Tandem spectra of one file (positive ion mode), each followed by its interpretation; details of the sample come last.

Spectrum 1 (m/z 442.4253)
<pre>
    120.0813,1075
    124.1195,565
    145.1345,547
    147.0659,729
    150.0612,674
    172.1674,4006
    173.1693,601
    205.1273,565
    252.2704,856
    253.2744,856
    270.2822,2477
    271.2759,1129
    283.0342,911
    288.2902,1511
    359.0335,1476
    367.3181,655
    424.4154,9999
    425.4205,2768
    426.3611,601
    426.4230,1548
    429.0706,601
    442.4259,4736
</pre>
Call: Probably Cer 27:0;O2, C27H55NO3, as [M+H]+. Eluted at 8.2 min.

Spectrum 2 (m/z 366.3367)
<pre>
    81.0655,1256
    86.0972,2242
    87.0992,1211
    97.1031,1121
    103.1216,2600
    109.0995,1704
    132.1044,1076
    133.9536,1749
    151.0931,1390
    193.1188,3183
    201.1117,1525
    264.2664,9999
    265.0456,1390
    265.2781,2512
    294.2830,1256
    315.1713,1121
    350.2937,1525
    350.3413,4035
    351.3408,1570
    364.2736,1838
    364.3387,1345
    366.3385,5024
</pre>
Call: Best ion formula, uncertain: C23H44NO2+. Some main peaks are unassigned, so the spectrum may be mixed. Eluted at 7.1 min.

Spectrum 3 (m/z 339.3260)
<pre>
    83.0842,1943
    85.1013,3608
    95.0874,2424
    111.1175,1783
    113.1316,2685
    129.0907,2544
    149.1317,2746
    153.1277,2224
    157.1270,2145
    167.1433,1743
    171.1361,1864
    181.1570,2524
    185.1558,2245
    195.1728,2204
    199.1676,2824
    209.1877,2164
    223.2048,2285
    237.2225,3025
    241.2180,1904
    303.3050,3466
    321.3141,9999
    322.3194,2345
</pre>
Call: Best ion formula, uncertain: C22H43O2+. This scan alone may not settle the call. Eluted at 7.6 min.

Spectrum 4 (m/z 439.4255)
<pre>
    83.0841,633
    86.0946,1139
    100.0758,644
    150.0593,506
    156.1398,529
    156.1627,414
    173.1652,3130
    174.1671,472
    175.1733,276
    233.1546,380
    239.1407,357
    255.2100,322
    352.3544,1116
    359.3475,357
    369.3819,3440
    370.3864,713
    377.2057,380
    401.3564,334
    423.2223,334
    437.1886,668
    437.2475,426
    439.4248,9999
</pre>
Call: Fragments with one fitting formula: 173.1652 C9H21N2O+, 100.0758 C5H10NO+. Eluted at 7.9 min.

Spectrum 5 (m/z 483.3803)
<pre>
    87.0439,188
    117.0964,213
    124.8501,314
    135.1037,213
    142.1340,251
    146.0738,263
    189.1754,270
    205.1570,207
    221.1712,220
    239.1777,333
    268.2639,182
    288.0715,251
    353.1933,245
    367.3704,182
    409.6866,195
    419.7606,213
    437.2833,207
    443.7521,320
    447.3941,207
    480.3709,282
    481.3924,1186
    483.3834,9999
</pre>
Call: Fragments with one fitting formula: 142.1340 C7H16N3+, 87.0439 C4H7O2+. Eluted at 7.4 min.

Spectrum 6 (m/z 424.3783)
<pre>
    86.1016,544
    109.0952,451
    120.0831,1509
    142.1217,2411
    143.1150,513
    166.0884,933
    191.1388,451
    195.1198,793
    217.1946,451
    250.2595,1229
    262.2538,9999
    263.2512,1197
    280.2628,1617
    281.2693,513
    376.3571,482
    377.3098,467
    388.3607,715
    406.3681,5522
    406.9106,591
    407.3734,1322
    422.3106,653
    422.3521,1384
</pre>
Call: Probably Cer 26:2;O2, C26H49NO3, as [M+H]+. Eluted at 7.4 min.
Assigned peaks: 142.1217 C8H16NO+; 217.1946 C16H25+; 262.2538 C18H32N+; 280.2628 C18H34NO+; 376.3571 C25H46NO+ (loss of CH4O2); 406.3681 C26H48NO2+ (loss of H2O)

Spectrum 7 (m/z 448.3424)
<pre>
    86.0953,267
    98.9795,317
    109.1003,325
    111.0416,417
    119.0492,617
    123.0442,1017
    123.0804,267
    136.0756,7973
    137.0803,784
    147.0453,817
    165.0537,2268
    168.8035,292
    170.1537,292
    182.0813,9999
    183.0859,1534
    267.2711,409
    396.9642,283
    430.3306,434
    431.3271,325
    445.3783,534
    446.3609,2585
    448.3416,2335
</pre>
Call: The ion is C27H46NO4+. This scan alone may not settle the call. Eluted at 7.4 min.
Assigned peaks: 119.0492 C8H7O+; 123.0442 C7H7O2+; 136.0756 C8H10NO+; 165.0537 C9H9O3+; 182.0813 C9H12NO3+; 430.3306 C27H44NO3+ (loss of H2O); 448.3416 C27H46NO4+ (precursor)

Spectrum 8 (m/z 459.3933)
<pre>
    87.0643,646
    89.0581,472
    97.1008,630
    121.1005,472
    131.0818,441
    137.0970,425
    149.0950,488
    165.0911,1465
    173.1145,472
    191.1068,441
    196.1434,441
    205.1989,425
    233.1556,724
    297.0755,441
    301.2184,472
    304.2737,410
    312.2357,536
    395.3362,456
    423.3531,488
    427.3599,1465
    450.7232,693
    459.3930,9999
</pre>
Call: Fragments with one fitting formula: 165.0911 C10H13O2+, 131.0818 C5H11N2O2+, 97.1008 C7H13+. Eluted at 7.5 min.

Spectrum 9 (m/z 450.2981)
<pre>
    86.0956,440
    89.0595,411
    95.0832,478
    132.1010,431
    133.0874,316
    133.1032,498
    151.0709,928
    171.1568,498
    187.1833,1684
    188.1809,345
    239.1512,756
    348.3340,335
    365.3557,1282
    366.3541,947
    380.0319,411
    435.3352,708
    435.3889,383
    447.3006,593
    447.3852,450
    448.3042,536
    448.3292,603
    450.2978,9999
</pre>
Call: The ion is C27H41NNaO3+. This ion alone may not settle the call. Eluted at 7.3 min.

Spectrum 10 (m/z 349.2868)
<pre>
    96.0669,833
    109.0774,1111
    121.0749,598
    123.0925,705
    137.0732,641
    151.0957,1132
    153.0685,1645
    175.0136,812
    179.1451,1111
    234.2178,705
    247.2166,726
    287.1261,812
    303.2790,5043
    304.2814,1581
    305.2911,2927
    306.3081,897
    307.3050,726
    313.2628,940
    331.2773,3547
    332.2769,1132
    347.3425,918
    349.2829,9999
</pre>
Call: Unknown. Eluted at 7.9 min.

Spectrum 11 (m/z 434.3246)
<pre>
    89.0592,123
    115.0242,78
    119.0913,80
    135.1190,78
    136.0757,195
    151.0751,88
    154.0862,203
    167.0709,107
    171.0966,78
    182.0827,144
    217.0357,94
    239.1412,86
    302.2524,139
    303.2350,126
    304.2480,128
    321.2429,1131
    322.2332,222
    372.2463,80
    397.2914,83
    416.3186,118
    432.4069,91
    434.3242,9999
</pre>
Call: Best ion formula, uncertain: C24H45NNaO4+. This ion alone may not settle the call. Eluted at 6.8 min.
Assigned peaks: 136.0757 C8H10NO+; 151.0751 C9H11O2+; 154.0862 C8H12NO2+; 167.0709 C9H11O3+; 304.2480 C16H34NO4+; 321.2429 C20H33O3+; 434.3242 C24H45NNaO4+ (precursor)

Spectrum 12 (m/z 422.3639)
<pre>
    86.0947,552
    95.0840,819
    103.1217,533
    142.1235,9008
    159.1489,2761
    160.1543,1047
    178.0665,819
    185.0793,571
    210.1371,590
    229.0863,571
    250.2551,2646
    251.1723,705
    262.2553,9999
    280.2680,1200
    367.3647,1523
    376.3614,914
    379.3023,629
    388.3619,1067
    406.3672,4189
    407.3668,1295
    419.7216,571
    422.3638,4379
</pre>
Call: Best ion formula, uncertain: C26H48NO3+. Eluted at 7.4 min.

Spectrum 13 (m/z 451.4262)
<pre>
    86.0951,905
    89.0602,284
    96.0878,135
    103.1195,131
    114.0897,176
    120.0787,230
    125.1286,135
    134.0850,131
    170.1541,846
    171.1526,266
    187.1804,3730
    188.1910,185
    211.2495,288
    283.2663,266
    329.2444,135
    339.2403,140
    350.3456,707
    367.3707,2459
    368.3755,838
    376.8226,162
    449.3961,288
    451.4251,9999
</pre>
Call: Best ion formula, uncertain: C28H55N2O2+. Eluted at 7.7 min.
Assigned peaks: 170.1541 C10H20NO+; 187.1804 C10H23N2O+; 451.4251 C28H55N2O2+ (precursor)
Candidates for C28H54N2O2 [M+H]+, with the chance of each: N-[2-(octylamino)-2-oxoethyl]octadec-9-enamide, CCCCCCCCC=CCCCCCCCC(=O)NCC(=O)NCCCCCCCC 0.34; not listed 0.66

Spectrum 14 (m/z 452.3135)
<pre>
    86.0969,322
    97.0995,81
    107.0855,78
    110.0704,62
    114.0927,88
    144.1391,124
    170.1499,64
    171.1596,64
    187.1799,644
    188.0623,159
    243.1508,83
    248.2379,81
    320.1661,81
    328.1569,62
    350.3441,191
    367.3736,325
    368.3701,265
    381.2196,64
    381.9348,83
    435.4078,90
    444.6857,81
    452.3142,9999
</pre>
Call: The ion is C27H43NNaO3+. This ion alone may not settle the call. Eluted at 7.8 min.

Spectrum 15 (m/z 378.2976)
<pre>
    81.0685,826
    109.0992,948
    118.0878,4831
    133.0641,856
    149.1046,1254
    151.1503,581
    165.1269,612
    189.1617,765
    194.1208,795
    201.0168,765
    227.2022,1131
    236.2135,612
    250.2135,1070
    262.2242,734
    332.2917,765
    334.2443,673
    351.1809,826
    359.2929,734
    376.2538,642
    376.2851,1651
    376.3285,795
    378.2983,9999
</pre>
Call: The ion is C21H41NNaO3+. This ion alone may not settle the call. Eluted at 7.3 min.

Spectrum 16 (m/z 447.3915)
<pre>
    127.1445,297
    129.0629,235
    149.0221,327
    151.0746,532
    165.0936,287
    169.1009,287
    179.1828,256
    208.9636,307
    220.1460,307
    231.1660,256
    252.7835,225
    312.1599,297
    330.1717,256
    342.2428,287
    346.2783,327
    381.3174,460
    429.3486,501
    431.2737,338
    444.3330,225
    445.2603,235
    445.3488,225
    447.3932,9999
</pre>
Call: Best ion formula, uncertain: C26H52N2NaO2+. This ion alone may not settle the call. Eluted at 7.5 min.

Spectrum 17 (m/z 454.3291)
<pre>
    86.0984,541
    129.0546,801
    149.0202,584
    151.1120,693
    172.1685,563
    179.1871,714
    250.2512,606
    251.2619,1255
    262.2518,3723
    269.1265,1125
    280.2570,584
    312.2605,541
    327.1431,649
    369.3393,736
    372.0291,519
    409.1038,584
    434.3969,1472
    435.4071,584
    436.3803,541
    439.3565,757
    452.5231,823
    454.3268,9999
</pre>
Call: The ion is C27H45NNaO3+. This ion alone may not settle the call. Eluted at 8.1 min.

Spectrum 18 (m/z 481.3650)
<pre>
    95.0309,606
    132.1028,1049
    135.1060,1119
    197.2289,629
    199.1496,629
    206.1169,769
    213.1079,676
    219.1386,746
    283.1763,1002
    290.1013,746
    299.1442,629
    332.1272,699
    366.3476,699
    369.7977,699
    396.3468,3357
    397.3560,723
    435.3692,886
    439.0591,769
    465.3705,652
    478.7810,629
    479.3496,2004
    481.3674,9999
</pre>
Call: The ion is C30H50NaO3+. This ion alone may not settle the call. Eluted at 7.8 min.

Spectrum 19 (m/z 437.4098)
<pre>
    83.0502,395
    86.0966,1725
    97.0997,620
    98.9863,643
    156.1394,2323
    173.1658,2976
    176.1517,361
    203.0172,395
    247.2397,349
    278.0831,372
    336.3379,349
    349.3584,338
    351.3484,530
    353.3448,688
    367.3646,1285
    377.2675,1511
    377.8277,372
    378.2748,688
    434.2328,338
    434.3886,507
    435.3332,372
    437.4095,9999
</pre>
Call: Fragments with one fitting formula: 86.0966 C5H12N+. Commonly read as 86.0966 (leucine or isoleucine immonium), though other structures fit. Eluted at 7.5 min.

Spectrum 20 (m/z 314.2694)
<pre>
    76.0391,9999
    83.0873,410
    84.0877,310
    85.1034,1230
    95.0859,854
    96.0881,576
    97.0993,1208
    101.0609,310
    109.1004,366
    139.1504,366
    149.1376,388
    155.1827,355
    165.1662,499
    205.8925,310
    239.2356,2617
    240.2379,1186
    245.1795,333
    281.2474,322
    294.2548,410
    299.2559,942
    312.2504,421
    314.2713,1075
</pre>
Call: Tentatively N-palmitoylglycine, CCCCCCCCCCCCCCCC(=O)NCC(=O)O or a related isomer (C18H35NO3, [M+H]+). Likely class: Carboxylic acids and derivatives. This scan alone may not settle the call. Eluted at 6.8 min.
Assigned peaks: 76.0391 C2H6NO2+; 95.0859 C7H11+; 314.2713 C18H36NO3+ (precursor)
Candidates for C18H35NO3 [M+H]+, with the chance of each: N-palmitoylglycine, CCCCCCCCCCCCCCCC(=O)NCC(=O)O 0.54; not listed 0.46

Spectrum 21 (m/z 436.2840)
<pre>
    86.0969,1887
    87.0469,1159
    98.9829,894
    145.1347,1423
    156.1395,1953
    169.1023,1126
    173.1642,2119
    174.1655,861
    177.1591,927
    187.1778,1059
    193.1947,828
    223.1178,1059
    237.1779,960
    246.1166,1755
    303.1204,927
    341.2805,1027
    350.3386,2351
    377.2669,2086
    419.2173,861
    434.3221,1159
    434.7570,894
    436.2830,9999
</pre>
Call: Fragments with one fitting formula: 86.0969 C5H12N+. Commonly read as 86.0969 (leucine or isoleucine immonium), though other structures fit. Eluted at 7.4 min.

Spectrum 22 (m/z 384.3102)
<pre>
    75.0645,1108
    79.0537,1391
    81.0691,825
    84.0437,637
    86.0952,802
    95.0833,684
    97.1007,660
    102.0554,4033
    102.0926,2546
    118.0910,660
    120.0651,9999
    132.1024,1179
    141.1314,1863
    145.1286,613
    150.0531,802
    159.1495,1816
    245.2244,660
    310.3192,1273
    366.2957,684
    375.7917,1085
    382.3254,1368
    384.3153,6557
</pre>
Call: Candidate ion formulas, none certain: C22H42NO4+ 0.77. If right, neutral C22H41NO4, [M+H]+. If C22H42NO4+: fragments: 132.1024 C6H14NO2+, 120.0651 C4H10NO3+, 102.0554 C4H8NO2+, 97.1007 C7H13+, 84.0437 C4H6NO+, 81.0691 C6H9+, 79.0537 C6H7+. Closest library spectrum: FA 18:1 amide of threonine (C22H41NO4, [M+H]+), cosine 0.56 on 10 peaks; too weak to name it. Eluted at 6.9 min.

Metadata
Organism: Homo sapiens
Mass spectrometer: maXis impact HD
Preparation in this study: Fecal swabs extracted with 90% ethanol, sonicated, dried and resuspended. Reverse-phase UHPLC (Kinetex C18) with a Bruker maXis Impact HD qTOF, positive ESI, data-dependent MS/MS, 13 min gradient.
Extract: 90% ethanol-water
Material: stool (fecal swab)
Method: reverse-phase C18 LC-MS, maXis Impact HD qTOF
Dataset: American Gut Phase 1 - Metabolomics
MassIVE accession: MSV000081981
